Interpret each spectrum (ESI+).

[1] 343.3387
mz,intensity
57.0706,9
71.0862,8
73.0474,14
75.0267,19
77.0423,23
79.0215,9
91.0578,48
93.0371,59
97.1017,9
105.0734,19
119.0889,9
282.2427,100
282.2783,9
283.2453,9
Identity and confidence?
Low-mass fragments fit 97.1017 C7H13+, 71.0862 C5H11+, 57.0706 C4H9+. Retention time: 3164 s.

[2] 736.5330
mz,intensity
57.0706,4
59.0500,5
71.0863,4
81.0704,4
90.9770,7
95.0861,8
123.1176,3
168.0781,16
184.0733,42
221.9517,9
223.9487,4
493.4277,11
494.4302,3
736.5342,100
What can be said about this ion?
Low-mass fragments fit 123.1176 C9H15+, 95.0861 C7H11+, 81.0704 C6H9+, 71.0863 C5H11+. Retention time: 3164 s.

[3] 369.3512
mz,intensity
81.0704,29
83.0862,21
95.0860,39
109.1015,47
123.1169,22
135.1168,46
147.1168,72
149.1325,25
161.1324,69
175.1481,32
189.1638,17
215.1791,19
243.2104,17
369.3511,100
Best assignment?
[M+H-2H2O]+ of C27H48O2; a weak lead is 5-beta-cholestan-3-beta,6-beta-diol, CC(C)CCCC(C)C1CCC2C3CC(O)C4CC(O)CCC4(C)C3CCC12C or something close to it. (p = 0.68). Retention time: 3166 s.
Fragment ions: m/z 81.0704 C6H9+; m/z 83.0862 C6H11+; m/z 95.0860 C7H11+; m/z 109.1015 C8H13+; m/z 123.1169 C9H15+; m/z 135.1168 C10H15+; m/z 147.1168 C11H15+; m/z 149.1325 C11H17+; m/z 161.1324 C12H17+; m/z 175.1481 C13H19+; m/z 189.1638 C14H21+; m/z 369.3511 C27H45+ precursor
Possible structures (probability): Cholesterol, CC(C)CCCC(C)C1CCC2C3CC=C4CC(O)CCC4(C)C3CCC12C as [M+H-H2O]+ (30%); 5-beta-cholestan-3-beta,6-beta-diol, CC(C)CCCC(C)C1CCC2C3CC(O)C4CC(O)CCC4(C)C3CCC12C as [M+H-2H2O]+ (5%); something else (65%)

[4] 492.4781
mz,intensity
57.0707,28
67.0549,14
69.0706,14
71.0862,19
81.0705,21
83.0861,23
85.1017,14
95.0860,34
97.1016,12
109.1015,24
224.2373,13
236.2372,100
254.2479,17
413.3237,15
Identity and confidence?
Best ion formula, uncertain: C32H62NO2+. This scan alone may not settle the call. (p = 0.61). Retention time: 3167 s.
Fragment ions: m/z 57.0707 C4H9+; m/z 67.0549 C5H7+; m/z 69.0706 C5H9+; m/z 71.0862 C5H11+; m/z 81.0705 C6H9+; m/z 83.0861 C6H11+; m/z 85.1017 C6H13+; m/z 95.0860 C7H11+; m/z 97.1016 C7H13+; m/z 109.1015 C8H13+; m/z 224.2373 C15H30N+; m/z 236.2372 C16H30N+; m/z 254.2479 C16H32NO+

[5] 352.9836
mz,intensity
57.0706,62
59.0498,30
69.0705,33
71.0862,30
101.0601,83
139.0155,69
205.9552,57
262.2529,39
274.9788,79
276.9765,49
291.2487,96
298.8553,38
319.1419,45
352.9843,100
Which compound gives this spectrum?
Low-mass fragments fit 101.0601 C5H9O2+, 71.0862 C5H11+, 69.0705 C5H9+, 59.0498 C3H7O+. Retention time: 3168 s.

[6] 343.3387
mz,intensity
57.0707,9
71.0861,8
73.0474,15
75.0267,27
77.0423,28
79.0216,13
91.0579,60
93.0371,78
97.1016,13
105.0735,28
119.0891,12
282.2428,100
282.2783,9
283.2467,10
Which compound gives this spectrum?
Low-mass fragments fit 97.1016 C7H13+, 71.0861 C5H11+. Retention time: 3169 s.

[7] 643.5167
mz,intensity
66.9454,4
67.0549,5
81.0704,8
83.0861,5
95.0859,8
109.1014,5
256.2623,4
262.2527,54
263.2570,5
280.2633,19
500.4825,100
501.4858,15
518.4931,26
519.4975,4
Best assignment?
Composition C36H72N2O5P+; not identified further. Retention time: 3170 s.

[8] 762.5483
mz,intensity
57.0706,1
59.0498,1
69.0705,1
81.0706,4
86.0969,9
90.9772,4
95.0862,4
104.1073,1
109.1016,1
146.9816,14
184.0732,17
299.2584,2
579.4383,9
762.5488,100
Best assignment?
Low-mass fragments fit 109.1016 C8H13+, 104.1073 C5H14NO+, 95.0862 C7H11+, 86.0969 C5H12N+, 81.0706 C6H9+, 69.0705 C5H9+, 59.0498 C3H7O+. Retention time: 3170 s.

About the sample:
Organism or sample type: Vulcanidas insolatus
Acquired on: Q Exactive
Preparation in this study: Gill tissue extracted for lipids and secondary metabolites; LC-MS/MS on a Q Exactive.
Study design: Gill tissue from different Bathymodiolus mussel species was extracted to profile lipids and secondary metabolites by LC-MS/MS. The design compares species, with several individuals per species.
Material: gill tissue
Data set: Bathymodiolus comp
Accession: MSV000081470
